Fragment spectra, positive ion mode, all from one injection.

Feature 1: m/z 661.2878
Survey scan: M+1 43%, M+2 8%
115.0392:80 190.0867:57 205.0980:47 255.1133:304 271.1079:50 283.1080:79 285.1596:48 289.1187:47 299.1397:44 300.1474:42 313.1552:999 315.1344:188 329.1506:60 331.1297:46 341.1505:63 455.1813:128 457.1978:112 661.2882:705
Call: Small ions: 115.0392 C5H7O3+. Eluted at 1.2 min. Energy setting: 30.

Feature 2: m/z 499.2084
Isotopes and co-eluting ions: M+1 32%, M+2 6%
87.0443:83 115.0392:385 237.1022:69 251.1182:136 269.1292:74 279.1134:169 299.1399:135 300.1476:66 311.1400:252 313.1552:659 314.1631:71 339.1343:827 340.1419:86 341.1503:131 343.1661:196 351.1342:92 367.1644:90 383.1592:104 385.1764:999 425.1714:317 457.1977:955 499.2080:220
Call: Neutral losses: C2H2O to 457.1977. Formula candidates: C26H31N2O8+ 0.67. If right, neutral C26H30N2O8, [M+H]+. If C26H31N2O8+: fragments: 457.1977 C24H29N2O7+, 425.1714 C23H25N2O6+, 385.1764 C21H25N2O5+, 351.1342 C20H19N2O4+, 343.1661 C19H23N2O4+, 341.1503 C19H21N2O4+, 339.1343 C19H19N2O4+, 313.1552 C18H21N2O3+, 311.1400 C18H19N2O3+, 299.1399 C17H19N2O3+, 279.1134 C17H15N2O2+, 269.1292 C16H17N2O2+, 251.1182 C16H15N2O+, 237.1022 C15H13N2O+, 115.0392 C5H7O3+, 87.0443 C4H7O2+. Eluted at 1.0 min. Energy setting: 30.

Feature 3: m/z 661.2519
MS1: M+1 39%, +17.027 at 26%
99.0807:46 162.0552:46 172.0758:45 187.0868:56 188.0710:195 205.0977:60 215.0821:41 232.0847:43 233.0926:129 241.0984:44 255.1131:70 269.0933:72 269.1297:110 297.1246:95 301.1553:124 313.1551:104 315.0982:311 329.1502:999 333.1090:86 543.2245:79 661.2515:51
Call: Formula candidates: C34H37N4O10+ 0.19. Eluted at 1.1 min. Energy setting: 30.

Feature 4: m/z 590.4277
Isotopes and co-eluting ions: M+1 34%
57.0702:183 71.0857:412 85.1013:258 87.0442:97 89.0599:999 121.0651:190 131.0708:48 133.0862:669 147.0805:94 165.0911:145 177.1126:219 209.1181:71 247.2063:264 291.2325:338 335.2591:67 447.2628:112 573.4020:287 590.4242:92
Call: [M+NH4]+ of C31H56O9; a weak lead is CCCCCCCCCc1ccc(OCCOCCOCCOCCOCCOCCOCCOCCO)cc1 or something close to it. Class: Phenol ethers. Eluted at 1.1 min. Energy setting: 30.
Ranked candidates for C31H56O9 [M+NH4]+: CCCCCCCCCc1ccc(OCCOCCOCCOCCOCCOCCOCCOCCO)cc1: 30%; CCCCCCC(C)(C)c1ccc(OCCOCCOCCOCCOCCOCCOCCOCCO)cc1: 20%; none of these: 50%
Peaks: 590.4242 C31H60NO9+ precursor; 573.4020 C31H57O9+ (loss of NH3); 291.2325 C19H31O2+; 247.2063 C17H27O+; 209.1181 C12H17O3+; 165.0911 C10H13O2+; 147.0805 C10H11O+; 131.0708 C6H11O3+; 121.0651 C8H9O+; 87.0442 C4H7O2+; 85.1013 C6H13+; 71.0857 C5H11+; 57.0702 C4H9+

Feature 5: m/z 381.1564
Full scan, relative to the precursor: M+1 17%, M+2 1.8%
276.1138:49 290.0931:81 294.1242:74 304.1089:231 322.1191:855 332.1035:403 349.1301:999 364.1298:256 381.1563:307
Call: Ion formula probably C20H21N4O4+. Eluted at 1.2 min. Energy setting: 30.
Peaks: 381.1563 C20H21N4O4+ precursor; 364.1298 C20H18N3O4+ (loss of NH3); 349.1301 C19H17N4O3+ (loss of CH4O); 332.1035 C19H14N3O3+ (loss of CH7NO); 322.1191 C18H16N3O3+ (loss of C2H5NO); 304.1089 C18H14N3O2+ (loss of C2H7NO2); 294.1242 C17H16N3O2+ (loss of C3H5NO2); 290.0931 C17H12N3O2+ (loss of C3H9NO2); 276.1138 C17H14N3O+

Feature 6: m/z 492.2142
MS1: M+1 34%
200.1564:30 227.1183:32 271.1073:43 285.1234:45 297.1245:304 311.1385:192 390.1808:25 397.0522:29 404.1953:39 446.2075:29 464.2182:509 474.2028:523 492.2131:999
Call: Ion C27H30N3O6+, likely [M+H]+ of C27H29N3O6; structure open. Class: Tetrapyrroles and derivatives. Eluted at 1.2 min. Energy setting: 30.
Peaks: 492.2131 C27H30N3O6+ precursor; 474.2028 C27H28N3O5+ (loss of H2O); 464.2182 C26H30N3O5+ (loss of CO); 446.2075 C26H28N3O4+ (loss of CH2O2); 297.1245 C17H17N2O3+; 285.1234 C16H17N2O3+; 227.1183 C14H15N2O+

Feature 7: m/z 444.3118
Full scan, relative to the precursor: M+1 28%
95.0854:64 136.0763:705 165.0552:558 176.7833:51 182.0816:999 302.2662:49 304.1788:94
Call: A weak lead: FA 18:2 amide of tyrosine, C27H41NO4, [M+H]+. Eluted at 1.4 min. Energy setting: 30.
Peaks: 182.0816 C9H12NO3+; 165.0552 C9H9O3+; 136.0763 C8H10NO+; 95.0854 C7H11+

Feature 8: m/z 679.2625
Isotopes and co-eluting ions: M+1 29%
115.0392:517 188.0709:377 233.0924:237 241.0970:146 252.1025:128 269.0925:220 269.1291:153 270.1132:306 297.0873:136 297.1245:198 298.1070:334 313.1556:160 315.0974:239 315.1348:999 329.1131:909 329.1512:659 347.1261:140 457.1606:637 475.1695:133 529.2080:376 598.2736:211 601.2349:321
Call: Small ions: 115.0392 C5H7O3+. Eluted at 1.4 min. Energy setting: 30.

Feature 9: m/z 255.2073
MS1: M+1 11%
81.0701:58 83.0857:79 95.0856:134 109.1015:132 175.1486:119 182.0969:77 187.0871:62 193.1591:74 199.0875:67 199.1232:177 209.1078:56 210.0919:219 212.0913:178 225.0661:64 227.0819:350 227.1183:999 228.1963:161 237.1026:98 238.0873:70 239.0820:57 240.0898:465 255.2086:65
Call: Ion formula probably C14H27N2O2+. Another ion of the same compound would help confirm this. Eluted at 1.2 min. Energy setting: 30.

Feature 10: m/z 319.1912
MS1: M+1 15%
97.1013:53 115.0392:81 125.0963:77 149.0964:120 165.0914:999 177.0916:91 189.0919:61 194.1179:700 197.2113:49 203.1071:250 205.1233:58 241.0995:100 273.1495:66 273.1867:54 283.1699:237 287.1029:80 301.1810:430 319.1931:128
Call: Ion C19H27O4+, likely [M+H]+ of C19H26O4; structure open. Eluted at 1.2 min. Energy setting: 30.
Ranked candidates for C19H26O4 [M+H]+: Cc1c(C)c2c(c(C)c1O)C=CC(C)(CCCC(C)C(=O)O)O2 (in silico): 12%; none of these: 88%
Peaks: 319.1931 C19H27O4+ precursor; 301.1810 C19H25O3+ (loss of H2O); 283.1699 C19H23O2+ (loss of 2 H2O); 273.1495 C17H21O3+ (loss of C2H6O); 205.1233 C13H17O2+; 203.1071 C13H15O2+; 189.0919 C12H13O2+; 177.0916 C11H13O2+; 165.0914 C10H13O2+; 149.0964 C10H13O+; 125.0963 C8H13O+; 115.0392 C5H7O3+; 97.1013 C7H13+

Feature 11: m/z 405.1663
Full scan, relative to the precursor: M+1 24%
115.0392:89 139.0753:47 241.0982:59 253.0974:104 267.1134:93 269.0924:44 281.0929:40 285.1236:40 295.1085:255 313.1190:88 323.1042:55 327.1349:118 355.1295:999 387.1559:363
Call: Ion formula probably C20H25N2O7+. Eluted at 1.1 min. Energy setting: 30.
Ranked candidates for C20H24N2O7 [M+H]+: COC(=O)C1=C(C)NC(C)=C(C(=O)OCC(C)(C)O)C1c1ccccc1[N+](=O)[O-]: 14%; none of these: 86%
Peaks: 387.1559 C20H23N2O6+ (loss of H2O); 355.1295 C19H19N2O5+ (loss of CH6O2); 327.1349 C18H19N2O4+ (loss of C2H6O3); 323.1042 C18H15N2O4+ (loss of C2H10O3); 313.1190 C17H17N2O4+ (loss of C3H8O3); 295.1085 C17H15N2O3+; 285.1236 C16H17N2O3+; 269.0924 C15H13N2O3+; 267.1134 C16H15N2O2+; 253.0974 C15H13N2O2+; 241.0982 C14H13N2O2+; 139.0753 C8H11O2+; 115.0392 C5H7O3+

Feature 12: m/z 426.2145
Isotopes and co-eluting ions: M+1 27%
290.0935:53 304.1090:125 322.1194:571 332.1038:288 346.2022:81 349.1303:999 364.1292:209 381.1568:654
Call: Neutral losses: C2H7N to 381.1568. Eluted at 1.2 min. Energy setting: 30.

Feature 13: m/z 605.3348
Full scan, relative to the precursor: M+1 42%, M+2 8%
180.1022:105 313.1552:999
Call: Formula candidates: C34H45N4O6+ 0.32. Eluted at 1.2 min. Energy setting: 30.

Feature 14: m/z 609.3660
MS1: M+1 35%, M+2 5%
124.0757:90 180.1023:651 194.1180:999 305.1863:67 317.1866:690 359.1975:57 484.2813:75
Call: Small ions: 124.0757 C7H10NO+. Formula candidates: C34H49N4O6+ 0.48. Eluted at 1.4 min. Energy setting: 30.

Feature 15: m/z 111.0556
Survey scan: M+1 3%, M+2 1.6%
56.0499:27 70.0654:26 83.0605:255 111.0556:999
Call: Ion C5H7N2O+, likely [M+H]+ of C5H6N2O; structure open. Eluted at 1.3 min. Energy setting: 30.
Ranked candidates for C5H6N2O [M+H]+: 1-Acetylimidazole, CC(=O)n1ccnc1: 30%; none of these: 70%
Peaks: 111.0556 C5H7N2O+ precursor; 83.0605 C4H7N2+ (loss of CO); 56.0499 C3H6N+ (loss of C2HNO)

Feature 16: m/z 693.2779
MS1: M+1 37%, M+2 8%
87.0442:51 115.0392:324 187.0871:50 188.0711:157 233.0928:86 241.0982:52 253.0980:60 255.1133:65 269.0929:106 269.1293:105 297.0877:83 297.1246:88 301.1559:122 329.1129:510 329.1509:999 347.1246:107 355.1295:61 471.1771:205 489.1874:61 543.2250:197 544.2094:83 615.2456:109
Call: Small ions: 115.0392 C5H7O3+, 87.0442 C4H7O2+. Eluted at 1.1 min. Energy setting: 30.

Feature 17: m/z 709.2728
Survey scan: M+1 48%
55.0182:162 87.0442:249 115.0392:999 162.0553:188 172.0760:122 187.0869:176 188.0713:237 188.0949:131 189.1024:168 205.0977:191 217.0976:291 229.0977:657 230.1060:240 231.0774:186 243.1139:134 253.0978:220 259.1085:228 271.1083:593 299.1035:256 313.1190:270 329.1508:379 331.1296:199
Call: Small ions: 115.0392 C5H7O3+, 87.0442 C4H7O2+, 55.0182 C3H3O+. Formula candidates: C35H41N4O12+ 0.08. Eluted at 1.1 min. Energy setting: 30.

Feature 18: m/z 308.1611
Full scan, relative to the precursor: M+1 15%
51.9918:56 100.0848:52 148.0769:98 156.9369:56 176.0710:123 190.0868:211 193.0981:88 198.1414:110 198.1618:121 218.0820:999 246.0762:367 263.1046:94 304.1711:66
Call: Ion formula probably C15H22N3O4+. Eluted at 1.2 min. Energy setting: 30.
Peaks: 218.0820 C12H12NO3+ (loss of C3H10N2O); 193.0981 C10H13N2O2+; 190.0868 C11H12NO2+; 176.0710 C10H10NO2+; 148.0769 C9H10NO+

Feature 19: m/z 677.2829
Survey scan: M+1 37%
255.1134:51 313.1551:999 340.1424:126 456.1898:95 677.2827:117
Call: Unknown. Eluted at 1.2 min. Energy setting: 30.

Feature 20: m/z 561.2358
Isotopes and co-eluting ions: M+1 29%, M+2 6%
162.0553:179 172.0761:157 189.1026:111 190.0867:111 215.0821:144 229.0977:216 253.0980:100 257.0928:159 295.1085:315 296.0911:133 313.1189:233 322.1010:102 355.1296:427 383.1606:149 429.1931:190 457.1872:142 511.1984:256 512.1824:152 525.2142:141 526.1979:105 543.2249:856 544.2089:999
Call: Ion formula probably C30H33N4O7+. Eluted at 1.1 min. Energy setting: 30.
Peaks: 544.2089 C30H30N3O7+ (loss of NH3); 543.2249 C30H31N4O6+ (loss of H2O); 526.1979 C30H28N3O6+ (loss of H2O + NH3); 525.2142 C30H29N4O5+ (loss of 2 H2O); 512.1824 C29H26N3O6+ (loss of CH7NO); 511.1984 C29H27N4O5+ (loss of CH6O2); 457.1872 C26H25N4O4+; 429.1931 C25H25N4O3+; 383.1606 C21H23N2O5+; 355.1296 C19H19N2O5+; 313.1189 C17H17N2O4+; 296.0911 C15H12N4O3+•; 295.1085 C17H15N2O3+; 257.0928 C14H13N2O3+; 253.0980 C15H13N2O2+; 229.0977 C13H13N2O2+; 215.0821 C12H11N2O2+; 190.0867 C11H12NO2+; 189.1026 C11H13N2O+; 172.0761 C11H10NO+; 162.0553 C9H8NO2+

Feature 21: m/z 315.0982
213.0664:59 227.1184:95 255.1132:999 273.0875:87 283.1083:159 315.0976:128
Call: Ion formula probably C16H15N2O5+. The spectrum may be mixed. Eluted at 1.0 min. Energy setting: 30.
Peaks: 315.0976 C16H15N2O5+ precursor; 273.0875 C14H13N2O4+ (loss of C2H2O); 227.1184 C14H15N2O+ (loss of C2O4); 213.0664 C12H9N2O2+

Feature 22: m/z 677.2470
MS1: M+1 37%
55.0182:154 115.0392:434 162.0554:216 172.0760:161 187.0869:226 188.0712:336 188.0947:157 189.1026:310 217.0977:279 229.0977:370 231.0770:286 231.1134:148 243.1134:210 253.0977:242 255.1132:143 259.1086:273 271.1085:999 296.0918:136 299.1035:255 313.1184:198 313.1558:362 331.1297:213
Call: Small ions: 115.0392 C5H7O3+, 55.0182 C3H3O+. Formula candidates: C34H37N4O11+ 0.25. Eluted at 1.1 min. Energy setting: 30.

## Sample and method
Organism or sample type: Homo sapiens
Instrument: Thermo Q Exactive Plus Orbitrap
Study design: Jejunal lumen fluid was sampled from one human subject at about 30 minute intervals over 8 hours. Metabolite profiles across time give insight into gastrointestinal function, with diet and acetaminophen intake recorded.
Material: jejunum lumen supernatant
Method: HILIC, positive mode
Time: time point 3
This injection: factor: Time point 3
Study: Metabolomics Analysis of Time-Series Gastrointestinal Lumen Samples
